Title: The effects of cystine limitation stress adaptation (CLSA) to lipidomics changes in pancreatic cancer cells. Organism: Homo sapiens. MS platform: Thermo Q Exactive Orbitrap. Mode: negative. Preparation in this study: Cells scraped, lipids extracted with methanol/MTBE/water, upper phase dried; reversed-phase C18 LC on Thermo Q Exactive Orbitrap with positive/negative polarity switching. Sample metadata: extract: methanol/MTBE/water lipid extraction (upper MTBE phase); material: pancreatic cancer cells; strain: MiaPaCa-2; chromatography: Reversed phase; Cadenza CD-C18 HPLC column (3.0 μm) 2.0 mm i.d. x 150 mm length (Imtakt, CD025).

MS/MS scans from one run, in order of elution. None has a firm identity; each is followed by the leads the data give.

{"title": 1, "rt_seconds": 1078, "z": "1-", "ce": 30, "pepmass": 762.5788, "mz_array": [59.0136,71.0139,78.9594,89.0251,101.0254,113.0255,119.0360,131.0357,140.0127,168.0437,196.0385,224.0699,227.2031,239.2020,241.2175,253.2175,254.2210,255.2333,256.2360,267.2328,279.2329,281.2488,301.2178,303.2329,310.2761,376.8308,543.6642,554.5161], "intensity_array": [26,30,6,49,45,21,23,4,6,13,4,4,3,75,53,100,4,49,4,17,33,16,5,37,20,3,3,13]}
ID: By mass alone: 89.0251 C3H5O3-, 71.0139 C3H3O2-, 59.0136 C2H3O2-. No confident formula. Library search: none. The spectrum may be mixed.

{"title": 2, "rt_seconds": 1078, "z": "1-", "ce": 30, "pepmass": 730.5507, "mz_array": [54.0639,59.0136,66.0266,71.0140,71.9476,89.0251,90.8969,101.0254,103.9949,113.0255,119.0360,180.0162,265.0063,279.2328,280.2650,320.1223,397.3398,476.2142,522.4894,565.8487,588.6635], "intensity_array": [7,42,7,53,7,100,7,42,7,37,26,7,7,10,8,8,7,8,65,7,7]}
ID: By mass alone: 89.0251 C3H5O3-, 71.0140 C3H3O2-, 59.0136 C2H3O2-. No confident formula. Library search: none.

{"title": 3, "rt_seconds": 1081, "z": "1-", "ce": 30, "pepmass": 814.5657, "mz_array": [140.0129,168.0443,224.0698,253.2174,259.2428,265.2172,267.2330,279.2331,280.2363,281.2488,293.2488,303.2331,331.2652], "intensity_array": [2,5,6,16,2,22,66,100,3,17,3,21,13], "annotation": ["","C4H11NO4P-","C7H15NO5P-","C16H29O2-","","C17H29O2-","C17H31O2-","C18H31O2-","","C18H33O2-","","C20H31O2-","C22H35O2-"]}
ID: Best ion formula, uncertain: C44H81NO10P-.

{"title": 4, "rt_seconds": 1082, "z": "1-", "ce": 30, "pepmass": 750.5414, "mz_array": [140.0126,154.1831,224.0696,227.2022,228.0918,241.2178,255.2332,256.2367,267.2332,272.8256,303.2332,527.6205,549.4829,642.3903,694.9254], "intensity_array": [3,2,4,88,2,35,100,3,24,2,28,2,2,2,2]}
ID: Tentative formulas, best first: C43H77NO7P- (75% of fragment height). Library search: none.

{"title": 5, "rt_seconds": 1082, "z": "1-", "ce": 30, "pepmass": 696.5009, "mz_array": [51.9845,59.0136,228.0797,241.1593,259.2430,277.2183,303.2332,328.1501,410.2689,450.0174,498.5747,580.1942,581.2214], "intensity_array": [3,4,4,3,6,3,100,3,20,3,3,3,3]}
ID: Tentative formulas, best first: C46H66NO4- (71% of fragment height). The first would be C46H67NO4 as [M-H]-. If C46H66NO4-: peaks explained: 410.2689 C26H36NO3-, 303.2332 C20H31O2-, 259.2430 C19H31-. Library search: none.

{"title": 6, "rt_seconds": 1085, "z": "1-", "ce": 30, "pepmass": 187.0983, "mz_array": [57.0343,59.0136,73.0296,87.0094,97.0669,99.9269,119.0361,125.0618,125.0982,126.1016,129.0567,143.0723,143.1088,166.9934,169.0879,187.0983], "intensity_array": [3,6,2,6,4,3,2,7,100,6,2,27,4,3,4,97], "annotation": ["","C2H3O2-","","C3H3O3-","","","","C7H9O2-","C8H13O-","","","C7H11O3-","","","","C9H15O4- (precursor)"]}
ID: Best ion formula, uncertain: C9H15O4-. The call may need more than this one scan. (p = 0.71)

{"title": 7, "rt_seconds": 1093, "z": "1-", "ce": 30, "pepmass": 1109.7004, "mz_array": [83.0143,85.0301,87.0094,89.0251,100.0415,101.0254,112.0415,113.0255,119.0360,125.0254,143.0359,154.0519,160.0624,161.0465,179.0571,202.0726,220.0831,255.2327,262.0933,280.2654,304.1038,536.5054,537.5065,680.5530,698.5615,860.6188,861.6154,1063.6917], "intensity_array": [4,4,6,52,32,100,15,37,45,4,25,5,10,24,28,32,4,10,39,3,14,45,3,18,23,34,4,15], "annotation": ["","","C3H3O3-","C3H5O3-","","C4H5O3-","","C5H5O3-","C4H7O4-","C6H5O3-","C6H7O4-","C7H8NO3-","C6H10NO4-","C6H9O5-","C6H11O6-","C8H12NO5-","C8H14NO6-","C16H31O2-","C10H16NO7-","","C12H18NO8-","","","","","","C43H89O16-","C54H99N2O18-"]}
ID: Ion C55H101N2O20-, likely [M+HCOO]- of C54H100N2O18; structure open. (p = 0.94).
Chance of each structure for C54H100N2O18 [M+HCOO]-: 15% GA2 d18:1/16:0, CCCCCCCCCCCCCC=CC(O)C(COC1OC(CO)C(OC2OC(CO)C(OC3OC(CO)C(O)C(O)C3NC(C)=O)C(O)C2O)C(O)C1O)NC(=O)CCCCCCCCCCCCCCC; 5% GA2 d20:1/14:0, CCCCCCCCCCCCCCCC=CC(O)C(COC1OC(CO)C(OC2OC(CO)C(OC3OC(CO)C(O)C(O)C3NC(C)=O)C(O)C2O)C(O)C1O)NC(=O)CCCCCCCCCCCCC; 80% other

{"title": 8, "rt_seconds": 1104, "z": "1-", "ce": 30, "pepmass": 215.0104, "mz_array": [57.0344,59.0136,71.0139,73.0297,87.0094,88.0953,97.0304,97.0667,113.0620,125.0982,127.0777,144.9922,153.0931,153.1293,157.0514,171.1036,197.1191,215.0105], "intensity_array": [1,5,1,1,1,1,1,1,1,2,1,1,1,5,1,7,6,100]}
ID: By mass alone: 87.0094 C3H3O3-, 73.0297 C3H5O2-, 71.0139 C3H3O2-, 59.0136 C2H3O2-, 57.0344 C3H5O-. No confident formula. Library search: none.

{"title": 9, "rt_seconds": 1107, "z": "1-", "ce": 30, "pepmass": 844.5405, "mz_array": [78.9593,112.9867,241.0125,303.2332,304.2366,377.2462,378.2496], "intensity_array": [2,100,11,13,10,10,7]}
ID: Best ion formula, uncertain: C45H80O12P-. The selected precursor is its M+1 isotope peak.

{"title": 10, "rt_seconds": 1108, "z": "1-", "ce": 30, "pepmass": 852.5827, "mz_array": [78.9594,168.0440,224.0699,255.2332,256.2362,259.2429,281.2487,285.2590,303.2332,329.2489,330.2522,480.3099], "intensity_array": [2,10,5,74,3,3,24,9,29,100,6,5], "annotation": ["","C4H11NO4P-","C7H15NO5P-","C16H31O2-","","","C18H33O2-","C21H33-","C20H31O2-","C22H33O2-","","C23H47NO7P-"]}
ID: A weak lead: PC 38:5, C46H82NO8P, [M+HCOO]-. (p = 0.60)

{"title": 11, "rt_seconds": 1110, "z": "1-", "ce": 30, "pepmass": 687.5414, "mz_array": [78.9594,168.0440,687.5488], "intensity_array": [37,100,41], "annotation": ["O3P-","C4H11NO4P-","C38H76N2O6P- (precursor)"]}
ID: Ion C38H76N2O6P-, likely [M-H]- of C38H77N2O6P; structure open. (p = 0.77).
Chance of each structure for C38H77N2O6P [M-H]-: 21% CCCCCCCCCCCCCC=CC(O)C(COP(=O)(O)OCCN(C)C)NC(=O)CCCCCCCCCCCCCCC; 79% other

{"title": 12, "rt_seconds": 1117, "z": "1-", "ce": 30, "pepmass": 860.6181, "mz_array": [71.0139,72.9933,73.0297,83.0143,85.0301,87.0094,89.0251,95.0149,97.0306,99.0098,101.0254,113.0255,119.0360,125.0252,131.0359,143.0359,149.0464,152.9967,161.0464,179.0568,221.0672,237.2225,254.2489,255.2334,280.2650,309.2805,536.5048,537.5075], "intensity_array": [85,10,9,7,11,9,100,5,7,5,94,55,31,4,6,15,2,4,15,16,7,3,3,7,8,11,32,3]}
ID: By mass alone: 89.0251 C3H5O3-, 87.0094 C3H3O3-, 85.0301 C4H5O2-, 83.0143 C4H3O2-, 73.0297 C3H5O2-, 72.9933 C2HO3-, 71.0139 C3H3O2-. No confident formula. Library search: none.

{"title": 13, "rt_seconds": 1128, "z": "1-", "ce": 30, "pepmass": 878.5967, "mz_array": [78.9592,168.0438,224.0697,255.2333,281.2487,282.2515,285.2586,301.2171,303.2325,307.2643,309.2799,311.2744,329.2489,355.2649], "intensity_array": [2,8,11,32,100,2,7,8,7,2,4,6,30,26], "annotation": ["","C4H11NO4P-","C7H15NO5P-","C16H31O2-","C18H33O2-","","C21H33-","C20H29O2-","C20H31O2-","","","C23H35-","C22H33O2-","C24H35O2-"]}
ID: Ion C49H85NO10P-, likely [M+HCOO]- of C48H84NO8P; structure open. This scan alone may not settle the call. (p = 0.90)

{"title": 14, "rt_seconds": 1135, "z": "1-", "ce": 30, "pepmass": 790.5657, "mz_array": [78.9595,140.0127,168.0443,196.0386,224.0704,241.2177,253.2176,254.2207,255.2334,259.2430,267.2330,269.2487,281.2488,303.2332,307.2645,329.2491], "intensity_array": [3,6,5,4,5,31,100,3,11,4,10,53,55,39,25,22], "annotation": ["","","","","","C15H29O2-","C16H29O2-","","C16H31O2-","","C17H31O2-","C17H33O2-","C18H33O2-","C20H31O2-","C20H35O2-","C22H33O2-"]}
ID: Best ion formula, uncertain: C42H80NO12-. This ion alone may not settle the call. (p = 0.82)

{"title": 15, "rt_seconds": 1135, "z": "1-", "ce": 30, "pepmass": 187.0983, "mz_array": [57.0343,59.0137,87.0094,97.0669,99.9268,125.0618,125.0982,126.1015,129.0569,143.0723,143.1088,169.0878,187.0983], "intensity_array": [4,6,3,4,3,7,100,5,4,16,4,4,93], "annotation": ["","C2H3O2-","","C6H9O-","","C7H9O2-","C8H13O-","","","C7H11O3-","","C9H13O3-","C9H15O4- (precursor)"]}
ID: Best ion formula, uncertain: C9H15O4-. The call may need more than this one scan. (p = 0.71)

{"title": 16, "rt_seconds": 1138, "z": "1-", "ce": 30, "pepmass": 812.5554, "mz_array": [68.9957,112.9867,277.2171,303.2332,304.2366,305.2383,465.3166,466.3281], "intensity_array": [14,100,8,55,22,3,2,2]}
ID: Best ion formula, uncertain: C42H77F3NO10-. This ion alone may not settle the call.

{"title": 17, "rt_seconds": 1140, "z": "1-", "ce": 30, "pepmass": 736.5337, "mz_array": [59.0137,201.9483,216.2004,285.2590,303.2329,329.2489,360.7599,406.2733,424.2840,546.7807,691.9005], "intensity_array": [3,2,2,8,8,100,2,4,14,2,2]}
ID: Tentative formulas, best first: C42H74NO9- (63% of fragment height). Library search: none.

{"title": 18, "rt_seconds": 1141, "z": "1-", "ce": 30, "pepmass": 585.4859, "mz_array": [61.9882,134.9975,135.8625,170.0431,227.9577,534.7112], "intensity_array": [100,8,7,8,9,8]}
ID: Tentative formulas, best first: C33H65N2O6- (41% of fragment height). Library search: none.

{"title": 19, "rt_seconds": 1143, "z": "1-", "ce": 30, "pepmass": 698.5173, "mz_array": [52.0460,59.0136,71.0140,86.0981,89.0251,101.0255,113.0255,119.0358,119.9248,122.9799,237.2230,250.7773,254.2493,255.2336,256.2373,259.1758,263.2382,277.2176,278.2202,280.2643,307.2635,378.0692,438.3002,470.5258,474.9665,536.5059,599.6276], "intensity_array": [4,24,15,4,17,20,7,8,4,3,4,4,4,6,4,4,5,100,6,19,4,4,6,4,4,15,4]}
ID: By mass alone: 89.0251 C3H5O3-, 71.0140 C3H3O2-, 59.0136 C2H3O2-. No confident formula. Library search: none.
